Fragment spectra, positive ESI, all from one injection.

add_spectrum(SpectrumId="S1", Pepmass=315.2644, mz=[155.145, 197.156, 212.202, 213.205], y=[187, 51, 999, 141], ion=["C10H19O+ (loss of C7H16N2O2)", "", "C13H26NO+ (loss of C4H9NO2)", ""])
Annotation: Tentatively carboxymethyl-[3-(decanoylamino)propyl]-dimethylazanium, CCCCCCCCCC(=O)NCCC[N+](C)(C)CC(=O)O (C17H34N2O3, [M+H]+). Eluted at 5.5 min.
Chance of each structure for C17H35N2O3 [M+H]+: carboxymethyl-[3-(decanoylamino)propyl]-dimethylazanium, CCCCCCCCCC(=O)NCCC[N+](C)(C)CC(=O)O, p=0.56; something else, p=0.44

add_spectrum(SpectrumId="S2", Pepmass=424.3442, mz=[121.102, 305.246, 306.246, 320.293, 321.299, 357.145, 379.154], y=[47, 306, 100, 999, 352, 48, 53], ion=["C9H13+", "C20H33O2+ (loss of C5H13NO2)", "", "C21H38NO+ (loss of C4H8O3)", "", "", ""])
Annotation: Best ion formula, uncertain: C25H46NO4+. A better scan would help confirm this. Eluted at 7.5 min.

add_spectrum(SpectrumId="S3", Pepmass=428.3734, mz=[309.279, 310.283, 428.373], y=[999, 236, 151], ion=["C20H37O2+ (loss of C5H13NO2)", "", "C25H50NO4+ precursor"])
Annotation: [M]+ of C25H50NO4; a weak lead is CCCCCCCCC=CCCCCCCCC(=O)OCC[N+](C)(CCO)CCO or something close to it. Eluted at 8.3 min.
Chance of each structure for C25H50NO4 [M]+: CCCCCCCCC=CCCCCCCCC(=O)OCC[N+](C)(CCO)CCO, p=0.59; something else, p=0.41

add_spectrum(SpectrumId="S4", Pepmass=372.3482, mz=[283.264, 284.267, 310.311, 311.313, 372.347], y=[999, 182, 252, 83, 118], ion=["C18H35O2+ (loss of C4H11NO)", "", "C20H40NO+ (loss of C2H6O2)", "", "C22H46NO3+ precursor"])
Annotation: C22H46NO3+; most likely C22H45NO3 as [M+H]+. No structure assigned. Eluted at 8.3 min.
Chance of each structure for C22H46NO3 [M]+: 2-hexadecanoyloxyethyl-(2-hydroxyethyl)-dimethylazanium, CCCCCCCCCCCCCCCC(=O)OCC[N+](C)(C)CCO, p=0.11; something else, p=0.89

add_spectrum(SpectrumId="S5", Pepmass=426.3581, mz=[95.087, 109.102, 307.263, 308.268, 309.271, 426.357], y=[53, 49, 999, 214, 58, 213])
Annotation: Formula candidates: C25H48NO4+, score 0.75. If right, neutral C25H47NO4, [M+H]+. Assuming C25H48NO4+: main product ions: 307.263 C20H35O2+, 109.102 C8H13+, 95.087 C7H11+. Eluted at 7.9 min.

add_spectrum(SpectrumId="S6", Pepmass=428.3770, mz=[309.281, 310.283, 428.375], y=[999, 319, 144], ion=["C20H37O2+ (loss of C5H13NO2)", "", "C25H50NO4+ precursor"])
Annotation: [M]+ of C25H50NO4; a weak lead is CCCCCCCCC=CCCCCCCCC(=O)OCC[N+](C)(CCO)CCO or something close to it. Eluted at 8.3 min.
Chance of each structure for C25H50NO4 [M]+: CCCCCCCCC=CCCCCCCCC(=O)OCC[N+](C)(CCO)CCO, p=0.59; something else, p=0.41

add_spectrum(SpectrumId="S7", Pepmass=443.2323, mz=[323.257, 415.202, 416.204, 417.203, 443.232], y=[64, 790, 137, 33, 999], ion=["", "C26H27N2O3+ (loss of C2H4)", "", "", "C28H31N2O3+ precursor"])
Annotation: Best ion formula, uncertain: C28H31N2O3+. Likely class: Benzopyrans. Eluted at 7.0 min.

add_spectrum(SpectrumId="S8", Pepmass=311.0815, mz=[92.051, 108.045, 127.051, 141.052, 154.062, 155.070, 156.012, 156.078, 157.083, 173.059, 190.126, 218.025, 230.081, 245.102, 311.080], y=[87, 451, 69, 92, 129, 109, 444, 999, 129, 161, 131, 123, 66, 248, 195], ion=["", "C6H6NO+", "C5H7N2O2+ (loss of C7H8N2O2S)", "", "C6H8N3O2+ (loss of C6H7NO2S)", "C8H11O3+ (loss of C4H4N4OS)", "C6H6NO2S+ (loss of C6H9N3O2)", "C6H10N3O2+ (loss of C6H5NO2S)", "", "", "", "", "", "C12H13N4O2+ (loss of H2O2S)", "C12H15N4O4S+ precursor"])
Annotation: Likely Sulfadimethoxine, COc1cc(NS(=O)(=O)c2ccc(N)cc2)nc(OC)n1 (C12H14N4O4S, [M+H]+). Likely class: Benzene and substituted derivatives. Eluted at 4.9 min.
Chance of each structure for C12H14N4O4S [M+H]+: Sulfadimethoxine, COc1cc(NS(=O)(=O)c2ccc(N)cc2)nc(OC)n1, p=0.78; sulphamoprine, COc1cc(OC)nc(NS(=O)(=O)c2ccc(N)cc2)n1, p=0.09; Sulfadoxine, COc1ncnc(NS(=O)(=O)c2ccc(N)cc2)c1OC, p=0.05; something else, p=0.08

add_spectrum(SpectrumId="S9", Pepmass=443.2319, mz=[251.236, 323.258, 324.260, 325.271, 327.150, 386.163, 415.200, 416.202, 443.232], y=[51, 380, 118, 61, 72, 60, 999, 277, 941], ion=["", "", "", "", "C22H19N2O+ (loss of C6H12O2)", "", "C26H27N2O3+ (loss of C2H4)", "", "C28H31N2O3+ precursor"])
Annotation: Best ion formula, uncertain: C28H31N2O3+. A better scan would help confirm this. Eluted at 7.0 min.

add_spectrum(SpectrumId="S10", Pepmass=399.3590, mz=[281.248, 296.296, 297.298], y=[99, 999, 168], ion=["C18H33O2+ (loss of C5H14N2O)", "C19H38NO+ (loss of C4H9NO2)", ""])
Annotation: Likely pendecamaine, CCCCCCCCCCCCCCCC(=O)NCCC[N+](C)(C)CC(=O)[O-] or a close isomer (C23H46N2O3, [M+H]+). Likely class: Carboxylic acids and derivatives. Eluted at 7.8 min.
Chance of each structure for C23H46N2O3 [M+H]+: pendecamaine, CCCCCCCCCCCCCCCC(=O)NCCC[N+](C)(C)CC(=O)[O-], p=0.80; something else, p=0.20

add_spectrum(SpectrumId="S11", Pepmass=343.3319, mz=[255.231, 282.279, 283.281, 326.305], y=[69, 999, 147, 137], ion=["C16H31O2+ (loss of C4H12N2)", "C18H36NO+ (loss of C2H7NO)", "", "C20H40NO2+ (loss of NH3)"])
Annotation: C20H43N2O2+; most likely C20H42N2O2 as [M+H]+. No structure assigned. Eluted at 7.6 min.
Chance of each structure for C20H42N2O2 [M+H]+: N-[2-(2-hydroxyethylamino)ethyl]hexadecanamide, CCCCCCCCCCCCCCCC(=O)NCCNCCO, p=0.30; CCCCCCCCCCCCCCCC(=O)N(CCN)CCO (in silico), p=0.09; something else, p=0.61

add_spectrum(SpectrumId="S12", Pepmass=402.3617, mz=[283.266, 283.817, 284.267, 285.269, 402.359], y=[999, 51, 538, 49, 180], ion=["C18H35O2+ (loss of C5H13NO2)", "", "", "", "C23H48NO4+ precursor"])
Annotation: Best ion formula, uncertain: C23H48NO4+. Eluted at 8.1 min.
Chance of each structure for C23H48NO4 [M]+: 2-hexadecanoyloxyethyl-bis(2-hydroxyethyl)-methylazanium, CCCCCCCCCCCCCCCC(=O)OCC[N+](C)(CCO)CCO, p=0.47; something else, p=0.53

add_spectrum(SpectrumId="S13", Pepmass=399.3583, mz=[281.247, 296.295, 297.297], y=[168, 999, 182], ion=["C18H33O2+ (loss of C5H14N2O)", "C19H38NO+ (loss of C4H9NO2)", ""])
Annotation: Likely pendecamaine, CCCCCCCCCCCCCCCC(=O)NCCC[N+](C)(C)CC(=O)[O-] or a close isomer (C23H46N2O3, [M+H]+). Likely class: Carboxylic acids and derivatives. Eluted at 7.9 min.
Chance of each structure for C23H46N2O3 [M+H]+: pendecamaine, CCCCCCCCCCCCCCCC(=O)NCCC[N+](C)(C)CC(=O)[O-], p=0.80; something else, p=0.20

add_spectrum(SpectrumId="S14", Pepmass=414.3574, mz=[136.923, 282.279, 295.263, 296.265, 297.263, 371.160, 372.172], y=[73, 62, 999, 158, 62, 115, 62], ion=["", "C18H36NO+ (loss of C6H12O3)", "C19H35O2+ (loss of C5H13NO2)", "", "", "", ""])
Annotation: Best ion formula, uncertain: C24H48NO4+. Eluted at 8.0 min.
Chance of each structure for C24H48NO4 [M]+: 2-(3-acetyloxyheptadecanoyloxy)ethyl-trimethylazanium, CCCCCCCCCCCCCCC(CC(=O)OCC[N+](C)(C)C)OC(C)=O, p=0.12; something else, p=0.88

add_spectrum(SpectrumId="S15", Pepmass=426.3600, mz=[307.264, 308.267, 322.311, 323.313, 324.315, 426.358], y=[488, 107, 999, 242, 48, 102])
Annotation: Formula candidates: C25H48NO4+, score 0.39. Eluted at 8.0 min.

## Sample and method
Source given for the study: Homo sapiens
Acquired on: maXis
Preparation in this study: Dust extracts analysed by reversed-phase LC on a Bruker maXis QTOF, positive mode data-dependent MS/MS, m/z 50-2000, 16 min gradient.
Health: no asthma
Material: child mattress dust
Data set: Mattress Dust
